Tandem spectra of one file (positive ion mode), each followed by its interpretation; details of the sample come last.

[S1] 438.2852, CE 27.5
productMz 438.2864 I 999 annotation precursor
productMz 237.0757 I 554 annotation C12H13O5+
productMz 193.0497 I 426 annotation C10H9O4+
productMz 149.0235 I 425 annotation C8H5O3+
productMz 228.2325 I 423 annotation C14H30NO+
productMz 88.0764 I 159 annotation C4H10NO+
productMz 102.0918 I 131 annotation C5H12NO+
productMz 70.0660 I 127 annotation C4H8N+
productMz 67.0551 I 76 annotation C5H7+
productMz 57.0708 I 57 annotation C4H9+
productMz 79.0550 I 48 annotation C6H7+
productMz 81.0707 I 47 annotation C6H9+
productMz 85.0291 I 43 annotation C4H5O2+
productMz 93.0706 I 40 annotation C7H9+
productMz 91.0550 I 36 annotation C7H7+
productMz 323.1095 I 35
productMz 95.0864 I 33 annotation C7H11+
productMz 109.1020 I 33 annotation C8H13+
-> Best ion formula, uncertain: C24H40NO6+. Confidence 0.60.

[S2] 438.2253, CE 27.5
productMz 184.0735 I 999 annotation C5H15NO4P+
productMz 86.0971 I 287 annotation C5H12N+
productMz 125.0002 I 202 annotation C2H6O4P+
productMz 438.2260 I 68 annotation precursor
productMz 60.0817 I 66 annotation C3H10N+
productMz 104.1074 I 31
productMz 98.9846 I 25
productMz 121.0287 I 24
-> Ion C19H37NO8P+, likely [M+H]+ of C19H36NO8P; structure open. Confidence 0.81.

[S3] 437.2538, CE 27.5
productMz 67.0551 I 999 annotation C5H7+
productMz 437.2529 I 802 annotation precursor
productMz 109.1016 I 753 annotation C8H13+
productMz 93.0705 I 308 annotation C7H9+
productMz 81.0706 I 279 annotation C6H9+
productMz 173.1176 I 258 annotation C9H17O3+
productMz 163.1117 I 219 annotation C11H15O+
productMz 79.0549 I 190 annotation C6H7+
productMz 55.0552 I 180 annotation C4H7+
productMz 119.0859 I 169 annotation C9H11+
productMz 91.0547 I 165 annotation C7H7+
productMz 107.0861 I 151 annotation C8H11+
productMz 356.1671 I 150
productMz 145.1013 I 149 annotation C11H13+
productMz 95.0861 I 132 annotation C7H11+
productMz 227.1276 I 126 annotation C12H19O4+
productMz 83.0863 I 113 annotation C6H11+
productMz 81.0342 I 112 annotation C5H5O+
-> Best ion formula, uncertain: C24H37O7+. Confidence 0.59.

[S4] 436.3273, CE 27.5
productMz 269.1750 I 999
productMz 67.0551 I 439 annotation C5H7+
productMz 81.0705 I 340 annotation C6H9+
productMz 93.0703 I 226 annotation C7H9+
productMz 79.0550 I 208 annotation C6H7+
productMz 109.1017 I 199 annotation C8H13+
productMz 91.0550 I 188 annotation C7H7+
productMz 285.1015 I 187
productMz 229.1434 I 181 annotation C12H21O4+
productMz 177.1273 I 168 annotation C12H17O+
productMz 267.0901 I 145
productMz 159.1169 I 140 annotation C12H15+
productMz 95.0859 I 139 annotation C7H11+
productMz 107.0858 I 135 annotation C8H11+
productMz 133.1014 I 130 annotation C10H13+
productMz 322.1164 I 115
productMz 105.0702 I 113 annotation C8H9+
productMz 55.0551 I 104 annotation C4H7+
-> Ion C22H46NO7+, likely [M+NH4]+ of C22H42O7; structure open. Confidence 0.84.

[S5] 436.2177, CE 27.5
productMz 227.1281 I 999 annotation C12H19O4+
productMz 169.0861 I 907 annotation C9H13O3+
productMz 107.0859 I 490 annotation C8H11+
productMz 163.1119 I 338 annotation C11H15O+
productMz 401.1805 I 304 annotation C19H29O9+ loss of H2O + NH3
productMz 93.0705 I 275 annotation C7H9+
productMz 121.1014 I 211 annotation C9H13+
productMz 105.0704 I 196 annotation C8H9+
productMz 81.0704 I 187 annotation C6H9+
productMz 95.0861 I 184 annotation C7H11+
productMz 85.0290 I 177 annotation C4H5O2+
productMz 191.1065 I 177 annotation C12H15O2+
productMz 167.1069 I 154 annotation C10H15O2+
productMz 145.1014 I 152 annotation C11H13+
productMz 55.0187 I 137 annotation C3H3O+
productMz 209.1171 I 133 annotation C12H17O3+
productMz 383.1701 I 132 annotation C19H27O8+ loss of 2 H2O + NH3
productMz 121.0652 I 131 annotation C8H9O+
-> Best ion formula, uncertain: C19H34NO10+. Confidence 0.73.

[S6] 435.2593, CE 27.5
productMz 323.1848 I 999
productMz 95.0862 I 975 annotation C7H11+
productMz 81.0707 I 836 annotation C6H9+
productMz 67.0551 I 583 annotation C5H7+
productMz 119.0858 I 557 annotation C9H11+
productMz 97.0654 I 537 annotation C6H9O+
productMz 105.0704 I 535 annotation C8H9+
productMz 93.0705 I 528 annotation C7H9+
productMz 161.1328 I 466 annotation C12H17+
productMz 79.0550 I 465 annotation C6H7+
productMz 91.0549 I 420 annotation C7H7+
productMz 81.0344 I 405 annotation C5H5O+
productMz 107.0862 I 366 annotation C8H11+
productMz 127.0393 I 357 annotation C6H7O3+
productMz 341.1970 I 354 annotation C18H29O6+ loss of C3H10O3
productMz 55.0552 I 351 annotation C4H7+
productMz 179.1433 I 336 annotation C12H19O+
productMz 305.1744 I 336
-> Best ion formula, uncertain: C21H39O9+. Confidence 0.59.

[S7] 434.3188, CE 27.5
productMz 434.3187 I 999 annotation precursor
productMz 81.0706 I 618 annotation C6H9+
productMz 398.3417 I 487 annotation C27H44NO+ loss of HCl
productMz 95.0861 I 343 annotation C7H11+
productMz 69.0707 I 311 annotation C5H9+
productMz 60.0453 I 308 annotation C2H6NO+
productMz 93.0704 I 295 annotation C7H9+
productMz 107.0859 I 261 annotation C8H11+
productMz 109.1015 I 205 annotation C8H13+
productMz 121.1014 I 184 annotation C9H13+
productMz 119.0857 I 177 annotation C9H11+
productMz 105.0703 I 170 annotation C8H9+
productMz 149.1331 I 152 annotation C11H17+
productMz 67.0551 I 146 annotation C5H7+
productMz 133.1017 I 137 annotation C10H13+
productMz 339.3038 I 132
productMz 416.3109 I 117
productMz 135.1170 I 116 annotation C10H15+
-> Best ion formula, uncertain: C27H45ClNO+. Confidence 0.58.
Structure candidates for C27H44ClNO [M+H]+, most likely first: CC(C)CCCC(C)C1CCC2C3CCC4NC(Cl)=C(C=O)CC4(C)C3CCC12C, p=0.38; other, p=0.62

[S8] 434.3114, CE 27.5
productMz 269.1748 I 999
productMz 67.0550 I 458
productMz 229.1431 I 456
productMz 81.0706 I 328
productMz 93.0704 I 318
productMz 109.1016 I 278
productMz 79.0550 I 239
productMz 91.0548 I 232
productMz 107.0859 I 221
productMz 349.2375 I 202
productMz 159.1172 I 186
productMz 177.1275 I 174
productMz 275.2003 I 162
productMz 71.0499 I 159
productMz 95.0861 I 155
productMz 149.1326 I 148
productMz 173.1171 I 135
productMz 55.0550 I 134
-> Low-mass fragments fit 159.1172 C12H15+, 149.1326 C11H17+, 109.1016 C8H13+, 107.0859 C8H11+, 95.0861 C7H11+, 93.0704 C7H9+, 91.0548 C7H7+, 81.0706 C6H9+, 79.0550 C6H7+. Often a marker: 91.0548 (benzyl or tropylium); isomers are possible.

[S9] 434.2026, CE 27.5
productMz 131.0494 I 999 annotation C9H7O+
productMz 163.0755 I 741 annotation C10H11O2+
productMz 255.1230 I 738 annotation C13H19O5+
productMz 103.0547 I 297 annotation C8H7+
productMz 181.0860 I 296 annotation C10H13O3+
productMz 85.0291 I 213 annotation C4H5O2+
productMz 237.1124 I 200 annotation C13H17O4+
productMz 137.0599 I 199 annotation C8H9O2+
productMz 166.0626 I 180 annotation C9H10O3+•
productMz 151.0756 I 162 annotation C9H11O2+
productMz 138.0677 I 153 annotation C8H10O2+•
productMz 148.0518 I 129 annotation C9H8O2+•
productMz 123.0443 I 118 annotation C7H7O2+
productMz 127.0392 I 115 annotation C6H7O3+
productMz 119.0495 I 110 annotation C8H7O+
productMz 57.0344 I 98 annotation C3H5O+
productMz 69.0344 I 93 annotation C4H5O+
productMz 86.0972 I 79
-> Tentatively COc1cc(C=CCO)ccc1OC(CO)COC1OC(CO)C(O)C(O)C1O or a related isomer (C19H28O10, [M+NH4]+). Confidence 0.52.
Structure candidates for C19H28O10 [M+NH4]+, most likely first: COc1cc(C=CCO)ccc1OC(CO)COC1OC(CO)C(O)C(O)C1O, p=0.28; COc1cc(C=CCOC(CO)COC2OC(CO)C(O)C(O)C2O)ccc1O, p=0.13; other, p=0.59

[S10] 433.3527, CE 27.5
productMz 361.3104 I 999 annotation C24H41O2+ loss of H8O4
productMz 81.0706 I 911 annotation C6H9+
productMz 379.3208 I 911 annotation C24H43O3+ loss of 3 H2O
productMz 95.0861 I 708 annotation C7H11+
productMz 67.0551 I 633 annotation C5H7+
productMz 93.0705 I 574 annotation C7H9+
productMz 57.0708 I 501 annotation C4H9+
productMz 121.1016 I 404 annotation C9H13+
productMz 79.0550 I 393 annotation C6H7+
productMz 69.0707 I 382 annotation C5H9+
productMz 107.0860 I 360 annotation C8H11+
productMz 109.1015 I 333 annotation C8H13+
productMz 55.0551 I 293 annotation C4H7+
productMz 83.0862 I 270 annotation C6H11+
productMz 135.1172 I 248 annotation C10H15+
productMz 105.0705 I 221 annotation C8H9+
productMz 91.0547 I 189 annotation C7H7+
productMz 149.1329 I 177 annotation C11H17+
-> Ion C24H49O6+, likely [M+H]+ of C24H48O6; structure open. Confidence 0.76.
Structure candidates for C24H48O6 [M+H]+, most likely first: CCCCCCCC(O)C(O)CCC(O)C(O)CCCCCCCCCCC(=O)O (in silico), p=0.06; Tetrasclerol F, CCCCCCCCCC(O)C(O)CCC(O)C(O)CCCCCCCCC(=O)O, p=0.04; other, p=0.90

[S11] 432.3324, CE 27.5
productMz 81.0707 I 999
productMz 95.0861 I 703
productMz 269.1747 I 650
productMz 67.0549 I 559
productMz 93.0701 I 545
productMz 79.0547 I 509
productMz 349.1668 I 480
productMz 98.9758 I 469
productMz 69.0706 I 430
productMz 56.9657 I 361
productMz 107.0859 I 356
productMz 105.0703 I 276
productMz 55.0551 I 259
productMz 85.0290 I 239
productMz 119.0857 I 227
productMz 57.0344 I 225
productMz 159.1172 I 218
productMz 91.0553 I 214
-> Candidate ion formulas, none certain: C23H46NO6+ (score 0.52, explains 62%). If C23H46NO6+: fragment formulas: 159.1172 C12H15+, 119.0857 C9H11+, 107.0859 C8H11+, 105.0703 C8H9+, 95.0861 C7H11+, 93.0701 C7H9+, 91.0553 C7H7+, 85.0290 C4H5O2+, 81.0707 C6H9+, 79.0547 C6H7+, 69.0706 C5H9+, 67.0549 C5H7+, 57.0344 C3H5O+, 55.0551 C4H7+.

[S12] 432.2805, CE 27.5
productMz 89.0603 I 999 annotation C4H9O2+
productMz 133.0861 I 660 annotation C6H13O3+
productMz 415.2537 I 304 annotation C18H39O10+ loss of NH3
productMz 177.1123 I 274 annotation C8H17O4+
productMz 86.0971 I 133
productMz 70.0660 I 63
productMz 87.0447 I 59 annotation C4H7O2+
productMz 72.0815 I 57
productMz 221.1379 I 51
productMz 91.0548 I 46 annotation C7H7+
productMz 84.0814 I 44
productMz 149.0961 I 41 annotation C10H13O+
productMz 87.1004 I 38
productMz 85.0291 I 35
productMz 270.1707 I 35
productMz 105.0702 I 34
productMz 371.2278 I 32
productMz 327.2011 I 31
-> Likely Nonaethylene glycol, OCCOCCOCCOCCOCCOCCOCCOCCOCCO (C18H38O10, [M+NH4]+). Confidence 0.85.
Structure candidates for C18H38O10 [M+NH4]+, most likely first: Nonaethylene glycol, OCCOCCOCCOCCOCCOCCOCCOCCOCCO, p=0.85; other, p=0.15

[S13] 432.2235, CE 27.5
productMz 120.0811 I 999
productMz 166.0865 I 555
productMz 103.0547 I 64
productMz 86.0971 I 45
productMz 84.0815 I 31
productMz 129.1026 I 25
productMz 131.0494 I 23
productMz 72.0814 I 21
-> Candidate ion formulas, none certain: C20H34NO9+ (score 0.84, explains 85%). The first would be C20H30O9 as [M+NH4]+. If C20H34NO9+: peaks explained: 166.0865 C9H12NO2+, 103.0547 C8H7+.

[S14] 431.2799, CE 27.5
productMz 431.2794 I 999 annotation precursor
productMz 125.0964 I 902 annotation C8H13O+
productMz 55.0551 I 831 annotation C4H7+
productMz 399.2535 I 808 annotation C25H35O4+ loss of CH4O
productMz 203.1280 I 778 annotation C10H19O4+
productMz 97.1018 I 774 annotation C7H13+
productMz 79.0550 I 543 annotation C6H7+
productMz 107.0861 I 434 annotation C8H11+
productMz 67.0551 I 425 annotation C5H7+
productMz 215.1433 I 416 annotation C15H19O+
productMz 81.0706 I 384 annotation C6H9+
productMz 83.0862 I 369 annotation C6H11+
productMz 367.2271 I 340 annotation C24H31O3+ loss of C2H8O2
productMz 135.0807 I 270 annotation C9H11O+
productMz 91.0549 I 229 annotation C7H7+
productMz 349.2156 I 220
productMz 93.0705 I 210 annotation C7H9+
productMz 117.0702 I 204 annotation C9H9+
-> Best ion formula, uncertain: C26H39O5+. Confidence 0.63.

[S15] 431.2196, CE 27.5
productMz 333.2425 I 999 annotation C21H33O3+ loss of H3PO4
productMz 259.2060 I 781 annotation C18H27O+
productMz 98.9848 I 767 annotation H4O4P+
productMz 241.1954 I 459 annotation C18H25+
productMz 119.0859 I 433 annotation C9H11+
productMz 105.0704 I 409 annotation C8H9+
productMz 161.1328 I 358 annotation C12H17+
productMz 93.0705 I 350 annotation C7H9+
productMz 91.0549 I 335 annotation C7H7+
productMz 81.0706 I 297 annotation C6H9+
productMz 147.1169 I 279 annotation C11H15+
productMz 133.1014 I 266 annotation C10H13+
productMz 79.0550 I 251 annotation C6H7+
productMz 175.1484 I 239 annotation C13H19+
productMz 107.0861 I 215 annotation C8H11+
productMz 67.0551 I 201 annotation C5H7+
productMz 95.0862 I 194 annotation C7H11+
productMz 131.0857 I 172 annotation C10H11+
-> Likely the lipid LPA 18:4 (C21H35O7P, [M+H]+). Confidence 0.80.

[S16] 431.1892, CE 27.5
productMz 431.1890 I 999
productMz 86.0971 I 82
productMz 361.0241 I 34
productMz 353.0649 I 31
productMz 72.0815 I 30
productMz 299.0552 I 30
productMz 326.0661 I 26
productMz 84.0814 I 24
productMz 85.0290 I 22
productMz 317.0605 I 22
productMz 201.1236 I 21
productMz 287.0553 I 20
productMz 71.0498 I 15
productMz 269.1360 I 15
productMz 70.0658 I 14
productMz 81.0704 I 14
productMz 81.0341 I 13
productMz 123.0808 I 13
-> Neutral losses: C6H10O5 to 269.1360. Low-mass fragments fit 123.0808 C8H11O+, 86.0971 C5H12N+, 85.0290 C4H5O2+, 84.0814 C5H10N+, 81.0704 C6H9+, 81.0341 C5H5O+, 72.0815 C4H10N+, 71.0498 C4H7O+, 70.0658 C4H8N+. Often a marker: 86.0971 (leucine or isoleucine immonium), 84.0814 (lysine or pipecolate immonium), 70.0658 (proline immonium); isomers are possible.

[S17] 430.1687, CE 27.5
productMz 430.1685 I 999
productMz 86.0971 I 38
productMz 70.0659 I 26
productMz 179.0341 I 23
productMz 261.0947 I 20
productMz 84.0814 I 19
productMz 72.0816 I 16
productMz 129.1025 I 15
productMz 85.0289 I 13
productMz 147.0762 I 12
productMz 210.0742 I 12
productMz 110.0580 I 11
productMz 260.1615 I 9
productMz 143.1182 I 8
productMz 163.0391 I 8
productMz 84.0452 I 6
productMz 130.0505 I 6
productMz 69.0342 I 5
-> Low-mass fragments fit 147.0762 C5H11N2O3+, 143.1182 C7H15N2O+, 130.0505 C5H8NO3+, 129.1025 C6H13N2O+, 86.0971 C5H12N+, 85.0289 C4H5O2+, 84.0814 C5H10N+, 84.0452 C4H6NO+, 69.0342 C4H5O+. Often a marker: 86.0971 (leucine or isoleucine immonium), 84.0814 (lysine or pipecolate immonium), 84.0452 (glutamate or glutamine fragment); isomers are possible.

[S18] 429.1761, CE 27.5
productMz 181.1224 I 999 annotation C11H17O2+
productMz 163.1119 I 987 annotation C11H15O+
productMz 93.0705 I 860 annotation C7H9+
productMz 121.1015 I 643 annotation C9H13+
productMz 121.0651 I 507 annotation C8H9O+
productMz 107.0859 I 415 annotation C8H11+
productMz 145.1013 I 335 annotation C11H13+
productMz 91.0547 I 312 annotation C7H7+
productMz 135.1171 I 294 annotation C10H15+
productMz 79.0549 I 278 annotation C6H7+
productMz 85.0291 I 264 annotation C4H5O2+
productMz 127.0394 I 225 annotation C6H7O3+
productMz 105.0702 I 211 annotation C8H9+
productMz 69.0343 I 209 annotation C4H5O+
productMz 81.0707 I 193 annotation C6H9+
productMz 57.0344 I 183 annotation C3H5O+
productMz 81.0342 I 173 annotation C5H5O+
productMz 97.0288 I 151 annotation C5H5O2+
-> Ion C20H29O10+, likely [M+H]+ of C20H28O10; structure open. Confidence 0.85.

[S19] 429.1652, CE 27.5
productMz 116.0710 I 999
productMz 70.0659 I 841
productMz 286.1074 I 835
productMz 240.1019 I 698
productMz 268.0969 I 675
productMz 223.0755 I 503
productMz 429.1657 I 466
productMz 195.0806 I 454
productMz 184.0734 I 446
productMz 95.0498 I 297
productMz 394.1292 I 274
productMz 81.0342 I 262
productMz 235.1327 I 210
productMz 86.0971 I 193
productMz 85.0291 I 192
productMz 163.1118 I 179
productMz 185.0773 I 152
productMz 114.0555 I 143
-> Neutral losses: H2O + NH3 to 394.1292. Low-mass fragments fit 163.1118 C11H15O+, 116.0710 C5H10NO2+, 114.0555 C5H8NO2+, 95.0498 C6H7O+, 86.0971 C5H12N+, 85.0291 C4H5O2+, 81.0342 C5H5O+.

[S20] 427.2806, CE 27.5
productMz 86.0971 I 999 annotation C5H12N+
productMz 186.1490 I 723 annotation C10H20NO2+
productMz 214.1439 I 294 annotation C11H20NO3+
productMz 314.1963 I 133 annotation C16H28NO5+
productMz 399.2857 I 91 annotation C21H39N2O5+ loss of CO
productMz 69.0707 I 76 annotation C5H9+
-> Ion C22H39N2O6+, likely [M+H]+ of C22H38N2O6; structure open. Confidence 0.84.
Structure candidates for C22H38N2O6 [M+H]+, most likely first: Angolide, CCC(C)C1N=C(O)C(C(C)C)OC(=O)C(C(C)CC)N=C(O)C(C(C)C)OC1=O, p=0.43; CC(C)C1OC(=O)C(C(C)C)N(C)C(=O)C(C(C)C)OC(=O)C(C(C)C)N(C)C1=O, p=0.16; other, p=0.41

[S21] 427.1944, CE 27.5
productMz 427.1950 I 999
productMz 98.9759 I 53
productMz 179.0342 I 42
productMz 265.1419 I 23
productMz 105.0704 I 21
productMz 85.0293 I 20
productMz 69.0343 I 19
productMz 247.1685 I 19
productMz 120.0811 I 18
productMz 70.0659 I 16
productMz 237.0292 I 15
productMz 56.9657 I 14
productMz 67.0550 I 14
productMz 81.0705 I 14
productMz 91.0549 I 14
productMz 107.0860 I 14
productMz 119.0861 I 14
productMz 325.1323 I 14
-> Neutral losses: C6H10O5 to 265.1419. Low-mass fragments fit 120.0811 C8H10N+, 119.0861 C9H11+, 107.0860 C8H11+, 105.0704 C8H9+, 91.0549 C7H7+, 81.0705 C6H9+, 70.0659 C4H8N+, 67.0550 C5H7+. Often a marker: 120.0811 (phenylalanine immonium), 91.0549 (benzyl or tropylium), 70.0659 (proline immonium); isomers are possible.

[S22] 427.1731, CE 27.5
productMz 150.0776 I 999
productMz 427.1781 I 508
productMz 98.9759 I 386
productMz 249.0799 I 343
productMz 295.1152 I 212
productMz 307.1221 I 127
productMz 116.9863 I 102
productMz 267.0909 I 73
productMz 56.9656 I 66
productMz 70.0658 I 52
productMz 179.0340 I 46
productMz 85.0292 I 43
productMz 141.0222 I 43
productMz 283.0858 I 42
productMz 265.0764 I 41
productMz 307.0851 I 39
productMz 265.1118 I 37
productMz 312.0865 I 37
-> Low-mass fragments fit 150.0776 C6H8N5+, 70.0658 C4H8N+.

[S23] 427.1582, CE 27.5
productMz 150.0776 I 999 annotation C6H8N5+
productMz 295.1151 I 217 annotation C11H15N6O4+
-> Tentatively CC(O)C(NC(=O)N(C)c1ncnc2c1ncn2C1OC(CO)C(O)C1O)C(=O)O (C16H22N6O8, [M+H]+). Likely class: Purine nucleosides. Confidence 0.51.
Structure candidates for C16H22N6O8 [M+H]+, most likely first: CC(O)C(NC(=O)N(C)c1ncnc2c1ncn2C1OC(CO)C(O)C1O)C(=O)O, p=0.51; other, p=0.49

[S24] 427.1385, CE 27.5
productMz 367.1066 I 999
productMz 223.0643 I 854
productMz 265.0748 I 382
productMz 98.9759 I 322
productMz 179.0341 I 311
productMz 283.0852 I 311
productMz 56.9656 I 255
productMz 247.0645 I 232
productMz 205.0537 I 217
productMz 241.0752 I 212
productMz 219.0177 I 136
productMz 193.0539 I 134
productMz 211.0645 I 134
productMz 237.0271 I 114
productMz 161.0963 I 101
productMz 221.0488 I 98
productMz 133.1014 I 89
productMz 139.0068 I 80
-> Low-mass fragments fit 133.1014 C10H13+.

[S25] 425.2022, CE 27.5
productMz 141.1275 I 999 annotation C9H17O+
productMz 159.1382 I 811 annotation C9H19O2+
productMz 81.0706 I 659 annotation C6H9+
productMz 71.0500 I 500 annotation C4H7O+
productMz 67.0551 I 281 annotation C5H7+
productMz 177.1488 I 244 annotation C9H21O3+
productMz 85.0291 I 205 annotation C4H5O2+
productMz 85.0655 I 191 annotation C5H9O+
productMz 123.1172 I 177 annotation C9H15+
productMz 127.0394 I 95 annotation C6H7O3+
productMz 69.0343 I 83 annotation C4H5O+
productMz 97.0289 I 78 annotation C5H5O2+
productMz 87.0084 I 71 annotation C3H3O3+
productMz 81.0342 I 67 annotation C5H5O+
productMz 95.0861 I 67 annotation C7H11+
productMz 55.0551 I 66 annotation C4H7+
productMz 105.0186 I 65 annotation C3H5O4+
productMz 70.0660 I 62
-> Best ion formula, uncertain: C18H33O11+. Confidence 0.51.

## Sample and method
Species named by the depositors: Calystegia hederacea
MS platform: Q Exactive
Dataset: Reference metabolome of Calystegia hederacea, several tissues, redundant spectra removed
